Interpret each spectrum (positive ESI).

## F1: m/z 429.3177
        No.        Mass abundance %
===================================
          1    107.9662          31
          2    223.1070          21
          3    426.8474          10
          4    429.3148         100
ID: Tentative composition C22H46NaO6+. This scan alone may not settle the call. Retention time: 540 s.

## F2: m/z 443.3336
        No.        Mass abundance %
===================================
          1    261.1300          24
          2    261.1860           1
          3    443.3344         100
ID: C23H48NaO6+; most likely C23H48O6 as [M+Na]+. No structure assigned. This scan alone may not settle the call. (p = 0.91). Retention time: 533 s.
Ranked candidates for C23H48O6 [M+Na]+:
2-[2-[2-[2-(2-tridecoxyethoxy)ethoxy]ethoxy]ethoxy]ethanol, CCCCCCCCCCCCCOCCOCCOCCOCCOCCO: 0.12
none of these: 0.88

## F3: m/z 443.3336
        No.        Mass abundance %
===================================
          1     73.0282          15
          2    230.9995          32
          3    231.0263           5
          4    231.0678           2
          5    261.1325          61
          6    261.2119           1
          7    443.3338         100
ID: The ion is C23H48NaO6+. This scan alone may not settle the call. Retention time: 541 s.

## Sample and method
Species: Thapsia garganica
Preparation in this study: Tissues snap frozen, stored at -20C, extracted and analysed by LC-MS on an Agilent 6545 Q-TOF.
Data set: Thapsia Chemical Defense
Keywords: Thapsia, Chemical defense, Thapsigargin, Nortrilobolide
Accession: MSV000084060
